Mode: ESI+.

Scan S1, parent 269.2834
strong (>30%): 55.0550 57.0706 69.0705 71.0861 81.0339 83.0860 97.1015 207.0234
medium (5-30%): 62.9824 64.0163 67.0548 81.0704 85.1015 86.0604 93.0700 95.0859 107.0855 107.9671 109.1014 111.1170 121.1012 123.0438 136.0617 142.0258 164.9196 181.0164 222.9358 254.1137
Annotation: By mass alone: 111.1170 C8H15+, 97.1015 C7H13+, 85.1015 C6H13+, 83.0860 C6H11+, 71.0861 C5H11+, 69.0705 C5H9+, 67.0548 C5H7+. RT 3.1 min.

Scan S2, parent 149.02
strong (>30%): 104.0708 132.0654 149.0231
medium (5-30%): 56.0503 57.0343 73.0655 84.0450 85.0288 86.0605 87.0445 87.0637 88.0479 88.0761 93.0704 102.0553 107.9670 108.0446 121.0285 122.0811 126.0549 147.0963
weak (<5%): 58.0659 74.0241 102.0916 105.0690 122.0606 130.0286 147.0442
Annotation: By mass alone: 85.0288 C4H5O2+, 74.0241 C2H4NO2+. RT 3.1 min.

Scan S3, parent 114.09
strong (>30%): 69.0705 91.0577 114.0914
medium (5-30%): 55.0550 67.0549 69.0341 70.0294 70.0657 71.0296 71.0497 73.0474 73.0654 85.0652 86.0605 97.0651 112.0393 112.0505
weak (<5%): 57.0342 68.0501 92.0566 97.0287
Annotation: By mass alone: 97.0651 C6H9O+, 86.0605 C4H8NO+, 85.0652 C5H9O+, 73.0654 C4H9O+, 71.0497 C4H7O+, 70.0657 C4H8N+, 70.0294 C3H4NO+, 69.0705 C5H9+, 69.0341 C4H5O+, 67.0549 C5H7+. RT 3.2 min.

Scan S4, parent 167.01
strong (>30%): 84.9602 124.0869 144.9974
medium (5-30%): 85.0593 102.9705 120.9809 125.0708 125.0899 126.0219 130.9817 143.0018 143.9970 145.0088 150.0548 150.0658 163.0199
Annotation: Unknown. RT 3.2 min.

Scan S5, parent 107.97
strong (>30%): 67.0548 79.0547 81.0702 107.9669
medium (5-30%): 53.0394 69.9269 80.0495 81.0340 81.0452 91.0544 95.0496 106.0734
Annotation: No confident match or formula. RT 3.2 min.

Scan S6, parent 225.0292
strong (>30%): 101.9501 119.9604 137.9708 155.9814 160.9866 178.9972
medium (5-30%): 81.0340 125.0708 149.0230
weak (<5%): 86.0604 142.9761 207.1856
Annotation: Reads as inorganic or metal-containing ion. Confidence 0.80. RT 3.2 min.

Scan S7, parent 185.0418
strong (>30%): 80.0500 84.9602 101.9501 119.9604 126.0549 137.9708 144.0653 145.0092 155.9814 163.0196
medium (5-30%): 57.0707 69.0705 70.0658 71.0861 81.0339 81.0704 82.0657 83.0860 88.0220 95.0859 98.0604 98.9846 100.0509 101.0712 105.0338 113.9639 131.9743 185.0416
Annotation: No confident match or formula. RT 3.0 min.

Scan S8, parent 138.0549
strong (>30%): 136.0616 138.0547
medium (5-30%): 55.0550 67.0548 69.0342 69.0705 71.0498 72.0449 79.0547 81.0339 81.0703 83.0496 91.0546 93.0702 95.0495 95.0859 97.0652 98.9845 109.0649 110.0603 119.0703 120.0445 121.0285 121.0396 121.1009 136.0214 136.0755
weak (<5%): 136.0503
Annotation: By mass alone: 110.0603 C6H8NO+, 95.0495 C6H7O+, 91.0546 C7H7+, 83.0496 C5H7O+, 81.0339 C5H5O+, 79.0547 C6H7+, 72.0449 C3H6NO+, 71.0498 C4H7O+, 69.0705 C5H9+, 69.0342 C4H5O+, 67.0548 C5H7+. RT 3.2 min.

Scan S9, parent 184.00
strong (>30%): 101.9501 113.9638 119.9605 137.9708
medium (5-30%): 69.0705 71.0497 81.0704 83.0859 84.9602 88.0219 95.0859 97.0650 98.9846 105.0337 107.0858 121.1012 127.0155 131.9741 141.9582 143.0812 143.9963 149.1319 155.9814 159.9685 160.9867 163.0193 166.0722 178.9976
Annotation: Reads as inorganic or metal-containing ion. Confidence 0.80. RT 3.1 min.

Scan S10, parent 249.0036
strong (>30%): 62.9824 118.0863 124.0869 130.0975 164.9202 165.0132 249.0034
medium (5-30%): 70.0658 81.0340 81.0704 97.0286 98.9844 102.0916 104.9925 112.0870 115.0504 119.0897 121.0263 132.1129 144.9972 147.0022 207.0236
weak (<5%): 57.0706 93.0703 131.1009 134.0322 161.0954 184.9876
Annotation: Unknown. RT 3.1 min.

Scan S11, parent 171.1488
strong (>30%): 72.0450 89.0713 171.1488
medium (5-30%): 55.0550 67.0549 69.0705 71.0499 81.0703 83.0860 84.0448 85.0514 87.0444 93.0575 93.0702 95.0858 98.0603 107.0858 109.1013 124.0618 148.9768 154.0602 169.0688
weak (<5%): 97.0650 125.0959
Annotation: By mass alone: 125.0959 C8H13O+, 109.1013 C8H13+, 98.0603 C5H8NO+, 97.0650 C6H9O+, 95.0858 C7H11+, 89.0713 C3H9N2O+, 84.0448 C4H6NO+, 83.0860 C6H11+, 81.0703 C6H9+, 72.0450 C3H6NO+, 71.0499 C4H7O+, 69.0705 C5H9+, 67.0549 C5H7+. RT 3.1 min.

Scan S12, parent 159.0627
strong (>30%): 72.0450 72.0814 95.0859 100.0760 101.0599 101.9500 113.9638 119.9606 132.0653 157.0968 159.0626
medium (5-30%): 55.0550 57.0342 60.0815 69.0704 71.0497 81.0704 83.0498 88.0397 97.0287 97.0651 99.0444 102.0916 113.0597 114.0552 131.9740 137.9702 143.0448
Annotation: By mass alone: 114.0552 C5H8NO2+, 88.0397 C3H6NO2+. RT 3.1 min.

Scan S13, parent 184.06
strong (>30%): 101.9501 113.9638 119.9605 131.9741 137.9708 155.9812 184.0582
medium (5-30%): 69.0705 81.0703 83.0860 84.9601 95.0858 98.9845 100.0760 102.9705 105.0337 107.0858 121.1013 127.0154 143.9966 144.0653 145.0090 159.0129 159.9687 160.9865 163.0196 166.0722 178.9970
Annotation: By mass alone: 100.0760 C5H10NO+, 81.0703 C6H9+, 69.0705 C5H9+. RT 3.1 min.

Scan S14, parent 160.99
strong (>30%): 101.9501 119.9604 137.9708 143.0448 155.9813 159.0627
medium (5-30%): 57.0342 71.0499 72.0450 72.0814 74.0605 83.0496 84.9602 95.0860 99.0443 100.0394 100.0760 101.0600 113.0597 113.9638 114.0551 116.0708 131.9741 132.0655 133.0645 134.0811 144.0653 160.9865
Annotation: Reads as inorganic or metal-containing ion. Confidence 0.80. RT 3.2 min.

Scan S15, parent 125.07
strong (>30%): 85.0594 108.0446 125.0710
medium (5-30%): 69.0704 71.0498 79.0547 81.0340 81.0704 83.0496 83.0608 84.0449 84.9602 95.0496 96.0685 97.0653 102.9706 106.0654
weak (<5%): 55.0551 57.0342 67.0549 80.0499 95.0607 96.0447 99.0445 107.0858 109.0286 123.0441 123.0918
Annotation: By mass alone: 108.0446 C6H6NO+, 97.0653 C6H9O+, 96.0447 C5H6NO+, 95.0607 C5H7N2+, 95.0496 C6H7O+, 84.0449 C4H6NO+, 83.0608 C4H7N2+, 83.0496 C5H7O+, 81.0704 C6H9+, 81.0340 C5H5O+, 80.0499 C5H6N+, 79.0547 C6H7+, 71.0498 C4H7O+, 69.0704 C5H9+, 67.0549 C5H7+. RT 3.2 min.

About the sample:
Organism or sample type: Nostoc punctiforme
Instrument: Q Exactive
Preparation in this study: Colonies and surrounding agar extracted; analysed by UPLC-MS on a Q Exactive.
This injection: strain: ATCC 29133 (PCC 73102); medium: BG11 agar (with nitrogen); extract: colony and surrounding agar; genotype: pks2 knockout
Dataset: Nostoc punctiforme ATCC 29133
MassIVE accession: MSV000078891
